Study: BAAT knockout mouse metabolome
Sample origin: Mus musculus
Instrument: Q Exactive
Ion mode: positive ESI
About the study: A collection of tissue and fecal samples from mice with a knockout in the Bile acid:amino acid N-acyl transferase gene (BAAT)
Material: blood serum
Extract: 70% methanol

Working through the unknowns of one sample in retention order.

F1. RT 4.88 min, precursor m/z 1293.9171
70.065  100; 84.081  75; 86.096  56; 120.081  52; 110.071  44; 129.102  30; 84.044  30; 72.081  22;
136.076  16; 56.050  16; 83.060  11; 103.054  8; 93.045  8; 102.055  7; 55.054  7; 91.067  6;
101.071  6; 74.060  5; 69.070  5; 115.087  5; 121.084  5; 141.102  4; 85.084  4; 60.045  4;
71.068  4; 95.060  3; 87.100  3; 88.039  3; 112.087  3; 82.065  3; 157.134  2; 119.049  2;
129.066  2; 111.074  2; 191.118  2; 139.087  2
Fragments with one fitting formula: 136.076 C8H10NO+, 129.102 C6H13N2O+, 115.087 C5H11N2O+, 110.071 C5H8N3+, 103.054 C8H7+, 102.055 C4H8NO2+, 101.071 C4H9N2O+, 93.045 C5H5N2+, 86.096 C5H12N+, 84.081 C5H10N+, 84.044 C4H6NO+, 83.060 C4H7N2+, 74.060 C3H8NO+, 72.081 C4H10N+, 70.065 C4H8N+, 69.070 C5H9+, 56.050 C3H6N+, 55.054 C4H7+. Often a marker: 136.076 (tyrosine immonium), 110.071 (histidine immonium), 86.096 (leucine or isoleucine immonium); isomers are possible. Formula: undetermined. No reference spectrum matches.

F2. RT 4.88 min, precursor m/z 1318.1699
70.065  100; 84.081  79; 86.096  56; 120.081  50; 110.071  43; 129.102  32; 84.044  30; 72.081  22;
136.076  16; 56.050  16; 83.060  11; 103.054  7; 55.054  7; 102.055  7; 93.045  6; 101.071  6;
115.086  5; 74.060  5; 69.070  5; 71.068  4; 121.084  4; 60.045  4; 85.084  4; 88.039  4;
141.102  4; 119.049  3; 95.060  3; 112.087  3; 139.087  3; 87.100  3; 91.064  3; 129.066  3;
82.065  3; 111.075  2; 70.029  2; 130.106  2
Fragments with one fitting formula: 136.076 C8H10NO+, 129.102 C6H13N2O+, 115.086 C5H11N2O+, 110.071 C5H8N3+, 103.054 C8H7+, 102.055 C4H8NO2+, 101.071 C4H9N2O+, 93.045 C5H5N2+, 86.096 C5H12N+, 84.081 C5H10N+, 84.044 C4H6NO+, 83.060 C4H7N2+, 74.060 C3H8NO+, 72.081 C4H10N+, 70.065 C4H8N+, 56.050 C3H6N+, 55.054 C4H7+. Often a marker: 136.076 (tyrosine immonium), 110.071 (histidine immonium), 86.096 (leucine or isoleucine immonium); isomers are possible. Formula: undetermined. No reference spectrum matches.

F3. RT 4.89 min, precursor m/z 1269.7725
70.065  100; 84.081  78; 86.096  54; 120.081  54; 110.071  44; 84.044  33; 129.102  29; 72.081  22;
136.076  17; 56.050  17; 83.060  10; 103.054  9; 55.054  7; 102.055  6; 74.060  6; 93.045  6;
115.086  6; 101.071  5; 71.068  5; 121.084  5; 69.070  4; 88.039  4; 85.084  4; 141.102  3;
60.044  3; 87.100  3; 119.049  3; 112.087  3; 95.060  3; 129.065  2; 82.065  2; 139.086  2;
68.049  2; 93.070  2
Fragments with one fitting formula: 136.076 C8H10NO+, 129.102 C6H13N2O+, 115.086 C5H11N2O+, 110.071 C5H8N3+, 103.054 C8H7+, 102.055 C4H8NO2+, 101.071 C4H9N2O+, 93.045 C5H5N2+, 86.096 C5H12N+, 84.081 C5H10N+, 84.044 C4H6NO+, 83.060 C4H7N2+, 74.060 C3H8NO+, 72.081 C4H10N+, 70.065 C4H8N+, 56.050 C3H6N+, 55.054 C4H7+. Often a marker: 136.076 (tyrosine immonium), 110.071 (histidine immonium), 86.096 (leucine or isoleucine immonium); isomers are possible. Formula: undetermined. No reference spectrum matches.

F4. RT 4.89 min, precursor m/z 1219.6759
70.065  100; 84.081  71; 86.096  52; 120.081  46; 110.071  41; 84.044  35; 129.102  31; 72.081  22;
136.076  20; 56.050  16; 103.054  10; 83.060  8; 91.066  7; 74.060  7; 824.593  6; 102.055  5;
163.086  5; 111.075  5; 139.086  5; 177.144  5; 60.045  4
Fragments with one fitting formula: 136.076 C8H10NO+, 129.102 C6H13N2O+, 110.071 C5H8N3+, 103.054 C8H7+, 102.055 C4H8NO2+, 86.096 C5H12N+, 84.081 C5H10N+, 84.044 C4H6NO+, 83.060 C4H7N2+, 74.060 C3H8NO+, 72.081 C4H10N+, 70.065 C4H8N+, 56.050 C3H6N+. Often a marker: 136.076 (tyrosine immonium), 110.071 (histidine immonium), 86.096 (leucine or isoleucine immonium); isomers are possible. Formula: undetermined. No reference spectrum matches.

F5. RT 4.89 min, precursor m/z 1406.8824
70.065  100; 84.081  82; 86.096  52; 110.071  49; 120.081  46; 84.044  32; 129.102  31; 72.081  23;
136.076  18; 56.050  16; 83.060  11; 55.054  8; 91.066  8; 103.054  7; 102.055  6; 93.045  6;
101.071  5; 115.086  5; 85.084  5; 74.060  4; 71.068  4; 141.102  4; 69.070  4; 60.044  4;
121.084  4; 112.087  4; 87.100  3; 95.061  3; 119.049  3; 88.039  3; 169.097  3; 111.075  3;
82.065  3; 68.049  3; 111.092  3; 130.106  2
Fragments with one fitting formula: 136.076 C8H10NO+, 129.102 C6H13N2O+, 110.071 C5H8N3+, 103.054 C8H7+, 102.055 C4H8NO2+, 101.071 C4H9N2O+, 93.045 C5H5N2+, 86.096 C5H12N+, 84.081 C5H10N+, 84.044 C4H6NO+, 83.060 C4H7N2+, 72.081 C4H10N+, 70.065 C4H8N+, 56.050 C3H6N+, 55.054 C4H7+. Often a marker: 136.076 (tyrosine immonium), 110.071 (histidine immonium), 86.096 (leucine or isoleucine immonium); isomers are possible. Formula: undetermined. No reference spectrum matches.

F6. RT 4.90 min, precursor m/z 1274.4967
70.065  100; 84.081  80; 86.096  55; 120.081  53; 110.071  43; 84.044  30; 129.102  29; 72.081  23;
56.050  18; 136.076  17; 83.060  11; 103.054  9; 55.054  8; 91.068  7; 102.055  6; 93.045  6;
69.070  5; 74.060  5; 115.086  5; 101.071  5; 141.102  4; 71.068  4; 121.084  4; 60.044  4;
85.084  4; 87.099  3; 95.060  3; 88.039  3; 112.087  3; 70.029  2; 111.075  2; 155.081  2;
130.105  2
Fragments with one fitting formula: 136.076 C8H10NO+, 129.102 C6H13N2O+, 115.086 C5H11N2O+, 110.071 C5H8N3+, 103.054 C8H7+, 102.055 C4H8NO2+, 93.045 C5H5N2+, 86.096 C5H12N+, 84.081 C5H10N+, 84.044 C4H6NO+, 83.060 C4H7N2+, 74.060 C3H8NO+, 72.081 C4H10N+, 70.065 C4H8N+, 69.070 C5H9+, 56.050 C3H6N+, 55.054 C4H7+. Often a marker: 136.076 (tyrosine immonium), 110.071 (histidine immonium), 86.096 (leucine or isoleucine immonium); isomers are possible. Formula: undetermined. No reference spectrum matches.

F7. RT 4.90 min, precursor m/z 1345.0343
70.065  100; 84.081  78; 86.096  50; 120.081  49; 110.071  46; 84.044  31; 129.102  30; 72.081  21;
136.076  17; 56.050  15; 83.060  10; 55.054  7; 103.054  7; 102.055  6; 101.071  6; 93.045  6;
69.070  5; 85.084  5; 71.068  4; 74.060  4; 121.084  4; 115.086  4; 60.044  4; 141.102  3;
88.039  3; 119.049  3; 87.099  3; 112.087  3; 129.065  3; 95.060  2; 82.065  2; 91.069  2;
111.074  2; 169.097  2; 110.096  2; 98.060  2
Fragments with one fitting formula: 136.076 C8H10NO+, 129.102 C6H13N2O+, 110.071 C5H8N3+, 103.054 C8H7+, 102.055 C4H8NO2+, 101.071 C4H9N2O+, 93.045 C5H5N2+, 86.096 C5H12N+, 84.081 C5H10N+, 84.044 C4H6NO+, 83.060 C4H7N2+, 72.081 C4H10N+, 70.065 C4H8N+, 69.070 C5H9+, 56.050 C3H6N+, 55.054 C4H7+. Often a marker: 136.076 (tyrosine immonium), 110.071 (histidine immonium), 86.096 (leucine or isoleucine immonium); isomers are possible. Formula: undetermined. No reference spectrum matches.

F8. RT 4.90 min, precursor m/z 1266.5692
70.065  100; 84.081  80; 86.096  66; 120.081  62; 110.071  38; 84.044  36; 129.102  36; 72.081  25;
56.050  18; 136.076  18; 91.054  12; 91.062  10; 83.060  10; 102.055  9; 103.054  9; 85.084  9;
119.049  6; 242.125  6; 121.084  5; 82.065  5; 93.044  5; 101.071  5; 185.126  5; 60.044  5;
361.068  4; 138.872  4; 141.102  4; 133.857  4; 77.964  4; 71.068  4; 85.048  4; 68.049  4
Fragments with one fitting formula: 136.076 C8H10NO+, 129.102 C6H13N2O+, 110.071 C5H8N3+, 103.054 C8H7+, 102.055 C4H8NO2+, 91.054 C7H7+, 86.096 C5H12N+, 84.081 C5H10N+, 84.044 C4H6NO+, 83.060 C4H7N2+, 82.065 C5H8N+, 72.081 C4H10N+, 70.065 C4H8N+, 56.050 C3H6N+. Often a marker: 136.076 (tyrosine immonium), 110.071 (histidine immonium), 86.096 (leucine or isoleucine immonium); isomers are possible. Formula: undetermined. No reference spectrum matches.

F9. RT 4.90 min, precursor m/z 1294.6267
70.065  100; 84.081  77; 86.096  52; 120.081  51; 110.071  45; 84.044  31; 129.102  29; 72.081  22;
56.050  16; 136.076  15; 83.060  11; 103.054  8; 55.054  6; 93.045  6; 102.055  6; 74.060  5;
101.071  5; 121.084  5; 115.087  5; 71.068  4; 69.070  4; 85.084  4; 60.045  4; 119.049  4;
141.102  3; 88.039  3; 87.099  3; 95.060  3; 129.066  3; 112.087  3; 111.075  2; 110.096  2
Fragments with one fitting formula: 136.076 C8H10NO+, 129.102 C6H13N2O+, 110.071 C5H8N3+, 103.054 C8H7+, 102.055 C4H8NO2+, 101.071 C4H9N2O+, 93.045 C5H5N2+, 86.096 C5H12N+, 84.081 C5H10N+, 84.044 C4H6NO+, 83.060 C4H7N2+, 74.060 C3H8NO+, 72.081 C4H10N+, 70.065 C4H8N+, 56.050 C3H6N+, 55.054 C4H7+. Often a marker: 110.071 (histidine immonium), 86.096 (leucine or isoleucine immonium), 84.081 (lysine or pipecolate immonium); isomers are possible. Formula: undetermined. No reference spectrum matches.

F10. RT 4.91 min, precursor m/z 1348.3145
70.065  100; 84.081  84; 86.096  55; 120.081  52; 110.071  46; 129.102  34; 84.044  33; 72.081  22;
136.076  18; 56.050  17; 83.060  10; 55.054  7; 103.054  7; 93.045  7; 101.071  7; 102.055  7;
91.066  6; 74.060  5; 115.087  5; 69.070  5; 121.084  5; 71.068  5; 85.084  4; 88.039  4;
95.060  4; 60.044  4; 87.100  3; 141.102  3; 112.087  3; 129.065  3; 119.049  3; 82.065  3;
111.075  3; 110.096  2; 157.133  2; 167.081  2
Fragments with one fitting formula: 136.076 C8H10NO+, 129.102 C6H13N2O+, 115.087 C5H11N2O+, 110.071 C5H8N3+, 103.054 C8H7+, 102.055 C4H8NO2+, 101.071 C4H9N2O+, 93.045 C5H5N2+, 86.096 C5H12N+, 84.081 C5H10N+, 84.044 C4H6NO+, 83.060 C4H7N2+, 74.060 C3H8NO+, 72.081 C4H10N+, 70.065 C4H8N+, 56.050 C3H6N+, 55.054 C4H7+. Often a marker: 136.076 (tyrosine immonium), 110.071 (histidine immonium), 86.096 (leucine or isoleucine immonium); isomers are possible. Formula: undetermined. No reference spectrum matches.

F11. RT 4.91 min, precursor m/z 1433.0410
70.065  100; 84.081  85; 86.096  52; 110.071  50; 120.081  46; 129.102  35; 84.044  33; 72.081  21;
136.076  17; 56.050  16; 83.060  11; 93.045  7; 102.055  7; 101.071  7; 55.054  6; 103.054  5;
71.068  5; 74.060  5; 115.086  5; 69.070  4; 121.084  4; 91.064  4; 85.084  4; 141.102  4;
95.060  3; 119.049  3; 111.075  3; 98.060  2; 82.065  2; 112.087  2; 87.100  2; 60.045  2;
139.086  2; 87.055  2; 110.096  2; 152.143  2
Fragments with one fitting formula: 136.076 C8H10NO+, 129.102 C6H13N2O+, 110.071 C5H8N3+, 103.054 C8H7+, 102.055 C4H8NO2+, 101.071 C4H9N2O+, 93.045 C5H5N2+, 86.096 C5H12N+, 84.081 C5H10N+, 84.044 C4H6NO+, 83.060 C4H7N2+, 74.060 C3H8NO+, 72.081 C4H10N+, 70.065 C4H8N+, 56.050 C3H6N+, 55.054 C4H7+. Often a marker: 136.076 (tyrosine immonium), 110.071 (histidine immonium), 86.096 (leucine or isoleucine immonium); isomers are possible. Formula: undetermined. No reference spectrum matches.

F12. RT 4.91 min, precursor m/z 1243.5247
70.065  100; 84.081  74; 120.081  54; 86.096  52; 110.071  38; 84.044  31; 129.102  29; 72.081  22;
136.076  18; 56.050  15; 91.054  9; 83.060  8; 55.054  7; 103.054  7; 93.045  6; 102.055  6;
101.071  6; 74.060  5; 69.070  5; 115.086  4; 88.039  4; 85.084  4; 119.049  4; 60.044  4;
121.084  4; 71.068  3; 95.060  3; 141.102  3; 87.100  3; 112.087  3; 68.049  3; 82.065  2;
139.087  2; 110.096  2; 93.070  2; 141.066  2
Fragments with one fitting formula: 136.076 C8H10NO+, 129.102 C6H13N2O+, 110.071 C5H8N3+, 103.054 C8H7+, 102.055 C4H8NO2+, 101.071 C4H9N2O+, 93.045 C5H5N2+, 91.054 C7H7+, 86.096 C5H12N+, 84.081 C5H10N+, 84.044 C4H6NO+, 83.060 C4H7N2+, 74.060 C3H8NO+, 72.081 C4H10N+, 70.065 C4H8N+, 56.050 C3H6N+, 55.054 C4H7+. Often a marker: 136.076 (tyrosine immonium), 110.071 (histidine immonium), 86.096 (leucine or isoleucine immonium); isomers are possible. Formula: undetermined. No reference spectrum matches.

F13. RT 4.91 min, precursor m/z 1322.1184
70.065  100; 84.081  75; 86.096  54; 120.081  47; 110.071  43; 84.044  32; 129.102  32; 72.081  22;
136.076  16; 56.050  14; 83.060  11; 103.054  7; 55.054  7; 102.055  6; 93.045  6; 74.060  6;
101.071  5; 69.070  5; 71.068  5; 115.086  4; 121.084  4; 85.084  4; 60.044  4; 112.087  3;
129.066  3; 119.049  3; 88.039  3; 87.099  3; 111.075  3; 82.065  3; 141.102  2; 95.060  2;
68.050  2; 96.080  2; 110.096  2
Fragments with one fitting formula: 136.076 C8H10NO+, 129.102 C6H13N2O+, 110.071 C5H8N3+, 103.054 C8H7+, 102.055 C4H8NO2+, 101.071 C4H9N2O+, 93.045 C5H5N2+, 86.096 C5H12N+, 84.081 C5H10N+, 84.044 C4H6NO+, 83.060 C4H7N2+, 74.060 C3H8NO+, 72.081 C4H10N+, 70.065 C4H8N+, 69.070 C5H9+, 56.050 C3H6N+, 55.054 C4H7+. Often a marker: 136.076 (tyrosine immonium), 110.071 (histidine immonium), 86.096 (leucine or isoleucine immonium); isomers are possible. Formula: undetermined. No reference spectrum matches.

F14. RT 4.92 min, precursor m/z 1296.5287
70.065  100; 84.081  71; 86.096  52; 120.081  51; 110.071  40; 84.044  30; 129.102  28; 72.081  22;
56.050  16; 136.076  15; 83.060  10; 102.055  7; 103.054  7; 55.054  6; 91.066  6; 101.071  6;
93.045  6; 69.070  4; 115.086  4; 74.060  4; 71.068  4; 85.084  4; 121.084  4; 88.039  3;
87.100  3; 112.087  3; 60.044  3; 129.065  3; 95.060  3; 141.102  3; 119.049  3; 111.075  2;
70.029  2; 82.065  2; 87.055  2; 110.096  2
Fragments with one fitting formula: 136.076 C8H10NO+, 129.102 C6H13N2O+, 110.071 C5H8N3+, 103.054 C8H7+, 102.055 C4H8NO2+, 101.071 C4H9N2O+, 93.045 C5H5N2+, 86.096 C5H12N+, 84.081 C5H10N+, 84.044 C4H6NO+, 83.060 C4H7N2+, 72.081 C4H10N+, 70.065 C4H8N+, 56.050 C3H6N+, 55.054 C4H7+. Often a marker: 110.071 (histidine immonium), 86.096 (leucine or isoleucine immonium), 84.081 (lysine or pipecolate immonium); isomers are possible. Formula: undetermined. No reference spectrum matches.

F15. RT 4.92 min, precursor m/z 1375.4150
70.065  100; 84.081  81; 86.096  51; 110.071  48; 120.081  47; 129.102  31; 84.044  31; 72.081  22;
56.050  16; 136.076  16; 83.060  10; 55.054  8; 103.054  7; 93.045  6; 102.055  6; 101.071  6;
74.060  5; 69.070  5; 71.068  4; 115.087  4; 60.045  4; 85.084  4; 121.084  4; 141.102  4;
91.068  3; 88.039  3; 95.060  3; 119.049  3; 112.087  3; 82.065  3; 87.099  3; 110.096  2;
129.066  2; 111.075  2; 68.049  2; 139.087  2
Fragments with one fitting formula: 136.076 C8H10NO+, 129.102 C6H13N2O+, 110.071 C5H8N3+, 103.054 C8H7+, 102.055 C4H8NO2+, 101.071 C4H9N2O+, 93.045 C5H5N2+, 86.096 C5H12N+, 84.081 C5H10N+, 84.044 C4H6NO+, 83.060 C4H7N2+, 74.060 C3H8NO+, 72.081 C4H10N+, 70.065 C4H8N+, 56.050 C3H6N+, 55.054 C4H7+. Often a marker: 136.076 (tyrosine immonium), 110.071 (histidine immonium), 86.096 (leucine or isoleucine immonium); isomers are possible. Formula: undetermined. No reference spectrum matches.

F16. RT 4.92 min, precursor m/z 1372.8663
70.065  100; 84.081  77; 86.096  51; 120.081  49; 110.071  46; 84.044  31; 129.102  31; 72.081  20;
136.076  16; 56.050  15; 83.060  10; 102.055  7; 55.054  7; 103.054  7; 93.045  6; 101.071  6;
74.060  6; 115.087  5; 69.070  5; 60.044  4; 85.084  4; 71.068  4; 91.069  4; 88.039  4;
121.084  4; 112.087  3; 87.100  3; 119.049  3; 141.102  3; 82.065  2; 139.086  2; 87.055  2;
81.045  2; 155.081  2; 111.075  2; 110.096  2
Fragments with one fitting formula: 136.076 C8H10NO+, 129.102 C6H13N2O+, 115.087 C5H11N2O+, 110.071 C5H8N3+, 103.054 C8H7+, 102.055 C4H8NO2+, 101.071 C4H9N2O+, 93.045 C5H5N2+, 86.096 C5H12N+, 84.081 C5H10N+, 84.044 C4H6NO+, 83.060 C4H7N2+, 74.060 C3H8NO+, 72.081 C4H10N+, 70.065 C4H8N+, 69.070 C5H9+, 56.050 C3H6N+, 55.054 C4H7+. Often a marker: 136.076 (tyrosine immonium), 110.071 (histidine immonium), 86.096 (leucine or isoleucine immonium); isomers are possible. Formula: undetermined. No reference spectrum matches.
